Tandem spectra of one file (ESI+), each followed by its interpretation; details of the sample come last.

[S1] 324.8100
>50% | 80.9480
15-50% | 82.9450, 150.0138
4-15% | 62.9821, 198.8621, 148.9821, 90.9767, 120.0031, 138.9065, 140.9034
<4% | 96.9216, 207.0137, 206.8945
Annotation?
Reads as inorganic or metal-containing ion. Confidence 0.80. Observed at 0.3 min.

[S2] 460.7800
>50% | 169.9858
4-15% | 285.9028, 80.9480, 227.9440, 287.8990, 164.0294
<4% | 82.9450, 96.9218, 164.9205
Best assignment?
Reads as inorganic or metal-containing ion. Confidence 0.80. Observed at 0.3 min.

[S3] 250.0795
>50% | 134.0325 [C4H5N3NaO+]
15-50% | 118.0861 [C5H12NO2+]
4-15% | 250.0794 [C9H13N3NaO4+ precursor], 120.0655 [C4H10NO3+], 85.0285 [C4H5O2+], 189.0244, 84.0444 [C4H6NO+], 74.0602 [C3H8NO+], 86.0965 [C5H12N+], 147.0142, 102.0550 [C4H8NO2+], 129.0031
Best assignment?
Ion formula probably C9H13N3NaO4+. Confidence 0.54. Observed at 0.3 min.

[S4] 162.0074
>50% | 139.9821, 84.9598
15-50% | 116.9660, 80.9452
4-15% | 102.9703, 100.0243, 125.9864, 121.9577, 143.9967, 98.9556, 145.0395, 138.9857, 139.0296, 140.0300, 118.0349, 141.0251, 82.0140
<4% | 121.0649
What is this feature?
Reads as inorganic or metal-containing ion. Confidence 0.80. Observed at 0.6 min.

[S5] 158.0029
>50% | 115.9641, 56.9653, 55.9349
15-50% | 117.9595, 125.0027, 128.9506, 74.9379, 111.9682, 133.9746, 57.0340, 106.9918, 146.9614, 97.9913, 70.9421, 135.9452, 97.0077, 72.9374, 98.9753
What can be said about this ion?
Reads as inorganic or metal-containing ion. Confidence 0.80. Observed at 0.7 min.

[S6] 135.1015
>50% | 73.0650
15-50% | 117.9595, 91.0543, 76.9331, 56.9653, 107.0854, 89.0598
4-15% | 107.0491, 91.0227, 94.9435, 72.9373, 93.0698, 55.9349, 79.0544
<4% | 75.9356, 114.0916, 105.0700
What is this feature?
Likely 2-(2-Ethoxyethoxy)ethanol, CCOCCOCCO (C6H14O3, [M+H]+). Observed at 0.7 min.

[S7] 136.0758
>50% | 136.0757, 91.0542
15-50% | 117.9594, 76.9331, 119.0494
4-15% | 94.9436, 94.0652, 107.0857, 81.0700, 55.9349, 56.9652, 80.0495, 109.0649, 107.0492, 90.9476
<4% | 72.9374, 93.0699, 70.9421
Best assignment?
Ion formula C8H10NO+; adduct and structure open. Observed at 1.0 min.

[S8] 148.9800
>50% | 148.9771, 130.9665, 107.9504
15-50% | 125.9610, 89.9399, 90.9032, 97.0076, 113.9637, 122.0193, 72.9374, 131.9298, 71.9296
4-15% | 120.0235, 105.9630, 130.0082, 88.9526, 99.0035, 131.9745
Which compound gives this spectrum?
Reads as inorganic or metal-containing ion. Confidence 0.80. Observed at 1.4 min.

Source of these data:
Organism: Mus musculus
MS platform: Q Exactive
Study design: Mouse serum metabolomics comparing sleep-deprived mice with controls. Serum was collected at necropsy and analysed by untargeted LC-MS/MS in positive mode.
Treatment: sleep deprivation
Method: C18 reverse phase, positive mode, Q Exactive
Strain: C57BL/6N
Material: serum
Extract: methanol-water (4:1)
Study: ONR Primary - plasma
